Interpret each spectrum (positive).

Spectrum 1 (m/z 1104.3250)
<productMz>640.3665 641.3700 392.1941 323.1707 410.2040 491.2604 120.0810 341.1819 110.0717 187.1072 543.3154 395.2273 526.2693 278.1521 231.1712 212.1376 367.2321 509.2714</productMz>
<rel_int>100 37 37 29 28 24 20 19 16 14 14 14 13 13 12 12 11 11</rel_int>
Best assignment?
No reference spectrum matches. No formula scored well. Low-mass fragments fit 120.0810 C8H10N+, 110.0717 C5H8N3+. Commonly read as 120.0810 (phenylalanine immonium), 110.0717 (histidine immonium), though other structures fit. Observed at 319 s.

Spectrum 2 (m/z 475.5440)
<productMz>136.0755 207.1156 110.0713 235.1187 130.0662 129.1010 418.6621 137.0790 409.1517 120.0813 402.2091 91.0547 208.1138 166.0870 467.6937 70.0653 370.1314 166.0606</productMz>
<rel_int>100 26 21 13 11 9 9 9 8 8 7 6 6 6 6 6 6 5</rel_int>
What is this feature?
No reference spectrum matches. No formula scored well. Low-mass fragments fit 136.0755 C8H10NO+, 120.0813 C8H10N+, 110.0713 C5H8N3+, 91.0547 C7H7+, 70.0653 C4H8N+. Commonly read as 136.0755 (tyrosine immonium), 110.0713 (histidine immonium), though other structures fit. Observed at 297 s.

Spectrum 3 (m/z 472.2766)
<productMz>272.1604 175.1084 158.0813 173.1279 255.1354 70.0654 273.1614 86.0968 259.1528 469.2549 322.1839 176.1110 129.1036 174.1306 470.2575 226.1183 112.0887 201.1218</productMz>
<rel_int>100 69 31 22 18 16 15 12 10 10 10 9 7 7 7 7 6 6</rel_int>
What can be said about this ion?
Likely formula C21H37N5O7 ([M+H]+, ion C21H38N5O7+). (p = 0.76). Observed at 225 s.
Assigned peaks: 70.0654 = C4H8N+; 86.0968 = C5H12N+; 158.0813 = C7H12NO3+; 173.1279 = C8H17N2O2+; 175.1084 = C7H15N2O3+; 226.1183 = C10H16N3O3+; 272.1604 = C12H22N3O4+

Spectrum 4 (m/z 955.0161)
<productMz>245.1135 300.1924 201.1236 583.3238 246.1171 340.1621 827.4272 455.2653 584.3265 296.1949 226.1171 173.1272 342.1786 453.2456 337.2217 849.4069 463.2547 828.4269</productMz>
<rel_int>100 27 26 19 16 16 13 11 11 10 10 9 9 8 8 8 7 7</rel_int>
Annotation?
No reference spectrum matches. No formula scored well. Observed at 330 s.

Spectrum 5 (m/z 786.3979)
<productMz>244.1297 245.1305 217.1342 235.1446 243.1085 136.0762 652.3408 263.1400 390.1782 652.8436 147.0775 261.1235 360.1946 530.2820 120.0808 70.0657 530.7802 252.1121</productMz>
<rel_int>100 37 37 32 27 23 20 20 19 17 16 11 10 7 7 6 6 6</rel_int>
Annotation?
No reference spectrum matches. No formula scored well. Low-mass fragments fit 136.0762 C8H10NO+, 120.0808 C8H10N+, 70.0657 C4H8N+. Commonly read as 136.0762 (tyrosine immonium), though other structures fit. Observed at 259 s.

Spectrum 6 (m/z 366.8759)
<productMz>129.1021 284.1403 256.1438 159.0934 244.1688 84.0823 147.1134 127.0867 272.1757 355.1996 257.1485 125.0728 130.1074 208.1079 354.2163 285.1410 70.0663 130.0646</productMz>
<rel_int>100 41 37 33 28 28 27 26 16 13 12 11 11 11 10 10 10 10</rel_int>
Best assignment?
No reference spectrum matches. No formula scored well. Low-mass fragments fit 147.1134 C6H15N2O2+, 129.1021 C6H13N2O+, 127.0867 C6H11N2O+. Observed at 225 s.

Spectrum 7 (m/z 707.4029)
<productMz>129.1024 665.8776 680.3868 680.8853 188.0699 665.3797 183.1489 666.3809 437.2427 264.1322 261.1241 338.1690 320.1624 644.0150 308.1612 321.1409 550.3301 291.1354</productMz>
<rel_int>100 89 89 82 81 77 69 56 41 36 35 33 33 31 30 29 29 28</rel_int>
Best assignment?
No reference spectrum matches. No formula scored well. Low-mass fragments fit 129.1024 C6H13N2O+. Observed at 256 s.

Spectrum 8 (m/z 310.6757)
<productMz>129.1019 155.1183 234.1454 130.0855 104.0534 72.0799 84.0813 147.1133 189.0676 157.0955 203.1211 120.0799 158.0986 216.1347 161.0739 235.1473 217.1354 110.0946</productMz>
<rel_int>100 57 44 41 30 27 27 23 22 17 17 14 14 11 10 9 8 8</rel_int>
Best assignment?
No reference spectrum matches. No formula scored well. Low-mass fragments fit 84.0813 C5H10N+. Commonly read as 84.0813 (lysine or pipecolate immonium), though other structures fit. Observed at 181 s.

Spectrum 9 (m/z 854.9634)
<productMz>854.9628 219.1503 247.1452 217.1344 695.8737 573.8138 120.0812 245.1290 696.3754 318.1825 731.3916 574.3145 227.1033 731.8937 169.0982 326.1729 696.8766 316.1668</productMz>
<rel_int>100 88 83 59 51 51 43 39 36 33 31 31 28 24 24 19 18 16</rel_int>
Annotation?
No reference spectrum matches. No formula scored well. Low-mass fragments fit 120.0812 C8H10N+. Commonly read as 120.0812 (phenylalanine immonium), though other structures fit. Observed at 270 s.

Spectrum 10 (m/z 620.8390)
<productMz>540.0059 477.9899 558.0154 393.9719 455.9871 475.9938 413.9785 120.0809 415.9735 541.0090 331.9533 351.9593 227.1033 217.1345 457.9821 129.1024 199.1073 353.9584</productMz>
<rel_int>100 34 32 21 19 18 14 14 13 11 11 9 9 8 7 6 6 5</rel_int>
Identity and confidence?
Likely inorganic or metal-containing ion. (p = 0.80). Observed at 311 s.

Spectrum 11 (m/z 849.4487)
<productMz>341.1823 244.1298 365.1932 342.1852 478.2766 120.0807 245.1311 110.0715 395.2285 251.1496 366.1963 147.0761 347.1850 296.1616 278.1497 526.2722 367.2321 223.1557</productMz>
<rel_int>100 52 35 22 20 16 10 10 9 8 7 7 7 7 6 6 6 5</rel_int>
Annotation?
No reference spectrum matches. No formula scored well. Low-mass fragments fit 147.0761 C5H11N2O3+, 120.0807 C8H10N+, 110.0715 C5H8N3+. Commonly read as 120.0807 (phenylalanine immonium), though other structures fit. Observed at 313 s.

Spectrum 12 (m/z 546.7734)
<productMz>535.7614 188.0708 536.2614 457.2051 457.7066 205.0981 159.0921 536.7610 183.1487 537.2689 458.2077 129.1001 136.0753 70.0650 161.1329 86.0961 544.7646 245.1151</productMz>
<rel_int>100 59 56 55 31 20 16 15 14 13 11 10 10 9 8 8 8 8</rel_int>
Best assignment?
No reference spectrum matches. No formula scored well. Low-mass fragments fit 161.1329 C12H17+, 159.0921 C10H11N2+, 136.0753 C8H10NO+, 86.0961 C5H12N+, 70.0650 C4H8N+. Commonly read as 159.0921 (tryptophan immonium), though other structures fit. Observed at 258 s.

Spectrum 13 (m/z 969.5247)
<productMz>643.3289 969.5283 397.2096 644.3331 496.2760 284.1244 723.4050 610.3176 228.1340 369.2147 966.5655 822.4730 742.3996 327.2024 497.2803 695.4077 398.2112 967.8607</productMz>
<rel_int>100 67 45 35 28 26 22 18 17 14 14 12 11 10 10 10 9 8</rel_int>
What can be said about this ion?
[M+H]+ of C43H72N10O15; a weak lead is CCC(C)C(NC(=O)C(CCC(=O)O)NC(=O)CNC(=O)C1CCCN1C(=O)C(NC(=O)C(CC(N)=O)NC(=O)C(N)CC(C)C)C(C)C)C(=O)NC(C(=O)NC(CCC(=O)O)C(=O)O)C(C)C or something close to it. (p = 0.51). Observed at 248 s.
Assigned peaks: 228.1340 = C10H18N3O3+; 284.1244 = C12H18N3O5+; 969.5283 = C43H73N10O15+ precursor

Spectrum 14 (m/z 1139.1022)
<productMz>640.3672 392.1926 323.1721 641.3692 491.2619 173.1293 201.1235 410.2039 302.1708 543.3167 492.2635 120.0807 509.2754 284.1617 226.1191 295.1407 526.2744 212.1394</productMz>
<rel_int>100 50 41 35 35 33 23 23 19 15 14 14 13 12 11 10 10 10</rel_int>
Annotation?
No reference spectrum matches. No formula scored well. Low-mass fragments fit 120.0807 C8H10N+. Observed at 331 s.

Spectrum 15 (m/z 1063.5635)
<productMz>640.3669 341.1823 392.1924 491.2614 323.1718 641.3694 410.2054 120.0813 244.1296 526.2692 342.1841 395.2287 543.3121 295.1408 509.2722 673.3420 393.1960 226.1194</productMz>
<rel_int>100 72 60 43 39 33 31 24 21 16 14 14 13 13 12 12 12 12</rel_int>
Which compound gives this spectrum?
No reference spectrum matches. No formula scored well. Low-mass fragments fit 120.0813 C8H10N+. Commonly read as 120.0813 (phenylalanine immonium), though other structures fit. Observed at 320 s.

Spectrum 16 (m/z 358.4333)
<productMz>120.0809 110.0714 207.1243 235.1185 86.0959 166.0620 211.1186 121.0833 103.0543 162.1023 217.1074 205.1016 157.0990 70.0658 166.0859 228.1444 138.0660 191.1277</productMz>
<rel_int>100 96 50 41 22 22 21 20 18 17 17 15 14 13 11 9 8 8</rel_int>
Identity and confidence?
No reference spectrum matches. No formula scored well. Low-mass fragments fit 138.0660 C6H8N3O+, 120.0809 C8H10N+, 110.0714 C5H8N3+, 103.0543 C8H7+. Commonly read as 120.0809 (phenylalanine immonium), 110.0714 (histidine immonium), though other structures fit. Observed at 275 s.

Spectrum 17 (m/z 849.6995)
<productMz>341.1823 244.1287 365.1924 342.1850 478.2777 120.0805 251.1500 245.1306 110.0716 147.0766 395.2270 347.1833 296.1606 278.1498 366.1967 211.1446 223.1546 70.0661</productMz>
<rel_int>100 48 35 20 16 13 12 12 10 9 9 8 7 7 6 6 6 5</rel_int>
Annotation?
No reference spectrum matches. No formula scored well. Low-mass fragments fit 147.0766 C5H11N2O3+, 120.0805 C8H10N+, 110.0716 C5H8N3+. Observed at 311 s.

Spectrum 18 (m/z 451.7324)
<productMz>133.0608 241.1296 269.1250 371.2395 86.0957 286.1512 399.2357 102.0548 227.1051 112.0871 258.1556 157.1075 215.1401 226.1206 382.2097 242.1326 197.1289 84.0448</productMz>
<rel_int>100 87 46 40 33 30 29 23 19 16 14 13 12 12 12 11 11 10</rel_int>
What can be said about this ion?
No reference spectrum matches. No formula scored well. Low-mass fragments fit 112.0871 C5H10N3+, 102.0548 C4H8NO2+, 84.0448 C4H6NO+. Observed at 204 s.

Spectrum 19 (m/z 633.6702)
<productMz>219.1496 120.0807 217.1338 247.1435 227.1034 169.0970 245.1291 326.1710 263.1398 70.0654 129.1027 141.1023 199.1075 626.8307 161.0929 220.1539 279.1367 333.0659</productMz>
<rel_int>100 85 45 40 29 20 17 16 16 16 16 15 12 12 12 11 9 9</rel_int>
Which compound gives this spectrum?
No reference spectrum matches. No formula scored well. Low-mass fragments fit 169.0970 C8H13N2O2+, 141.1023 C7H13N2O+, 129.1027 C6H13N2O+, 120.0807 C8H10N+, 70.0654 C4H8N+. Commonly read as 120.0807 (phenylalanine immonium), 70.0654 (proline immonium), though other structures fit. Observed at 275 s.

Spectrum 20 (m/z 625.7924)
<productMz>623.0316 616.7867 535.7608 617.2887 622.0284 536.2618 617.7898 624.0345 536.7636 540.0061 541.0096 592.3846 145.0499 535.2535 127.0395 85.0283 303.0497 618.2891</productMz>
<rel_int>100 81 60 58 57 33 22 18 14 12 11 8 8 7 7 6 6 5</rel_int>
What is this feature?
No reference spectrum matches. No formula scored well. Low-mass fragments fit 145.0499 C6H9O4+, 127.0395 C6H7O3+, 85.0283 C4H5O2+. Observed at 237 s.

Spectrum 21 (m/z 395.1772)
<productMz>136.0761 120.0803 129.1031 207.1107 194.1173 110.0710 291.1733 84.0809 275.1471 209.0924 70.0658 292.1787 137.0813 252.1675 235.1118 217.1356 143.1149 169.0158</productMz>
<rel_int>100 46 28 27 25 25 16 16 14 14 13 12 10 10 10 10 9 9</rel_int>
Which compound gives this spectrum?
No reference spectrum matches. No formula scored well. Low-mass fragments fit 136.0761 C8H10NO+, 110.0710 C5H8N3+, 84.0809 C5H10N+. Commonly read as 136.0761 (tyrosine immonium), 110.0710 (histidine immonium), 84.0809 (lysine or pipecolate immonium), though other structures fit. Observed at 243 s.

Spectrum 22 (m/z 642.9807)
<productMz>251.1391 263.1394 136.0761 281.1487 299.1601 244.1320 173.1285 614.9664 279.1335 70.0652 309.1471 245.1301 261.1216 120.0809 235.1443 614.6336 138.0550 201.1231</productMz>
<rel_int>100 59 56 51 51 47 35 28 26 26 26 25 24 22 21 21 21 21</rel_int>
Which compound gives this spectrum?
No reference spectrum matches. No formula scored well. Low-mass fragments fit 173.1285 C8H17N2O2+, 138.0550 C7H8NO2+, 136.0761 C8H10NO+, 120.0809 C8H10N+, 70.0652 C4H8N+. Commonly read as 136.0761 (tyrosine immonium), 120.0809 (phenylalanine immonium), 70.0652 (proline immonium), though other structures fit. Observed at 289 s.

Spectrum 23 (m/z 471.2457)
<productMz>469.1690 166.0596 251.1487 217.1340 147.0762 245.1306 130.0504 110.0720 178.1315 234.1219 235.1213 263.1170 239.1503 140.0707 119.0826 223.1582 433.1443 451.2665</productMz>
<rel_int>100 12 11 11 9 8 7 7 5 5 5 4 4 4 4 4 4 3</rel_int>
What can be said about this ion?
The ion is C21H35N4O8+. Another ion of the same compound would help confirm this. Some main peaks are unassigned, so the spectrum may be mixed. Observed at 211 s.

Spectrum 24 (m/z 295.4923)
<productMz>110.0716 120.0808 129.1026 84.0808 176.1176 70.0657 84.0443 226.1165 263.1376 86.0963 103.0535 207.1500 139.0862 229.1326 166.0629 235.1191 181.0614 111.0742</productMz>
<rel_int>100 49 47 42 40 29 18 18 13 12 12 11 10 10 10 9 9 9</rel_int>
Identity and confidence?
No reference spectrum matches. No formula scored well. Low-mass fragments fit 86.0963 C5H12N+, 84.0808 C5H10N+, 84.0443 C4H6NO+. Commonly read as 84.0808 (lysine or pipecolate immonium), 84.0443 (glutamate or glutamine fragment), though other structures fit. Observed at 217 s.

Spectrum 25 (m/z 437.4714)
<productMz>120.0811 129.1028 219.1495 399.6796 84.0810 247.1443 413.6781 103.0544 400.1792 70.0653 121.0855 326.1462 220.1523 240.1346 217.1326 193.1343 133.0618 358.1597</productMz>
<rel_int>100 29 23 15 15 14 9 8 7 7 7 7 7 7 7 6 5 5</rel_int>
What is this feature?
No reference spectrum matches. No formula scored well. Low-mass fragments fit 129.1028 C6H13N2O+, 120.0811 C8H10N+, 103.0544 C8H7+, 84.0810 C5H10N+, 70.0653 C4H8N+. Commonly read as 120.0811 (phenylalanine immonium), though other structures fit. Observed at 268 s.

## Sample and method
Source given for the study: food metagenome
MS platform: maXis
Preparation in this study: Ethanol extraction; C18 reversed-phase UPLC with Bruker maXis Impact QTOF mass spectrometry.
Sample metadata: extract: ethanol; method: C18 RP-UPLC, Bruker maXis Impact QTOF; material: food
Study: ONR - Human Diet - QTOF
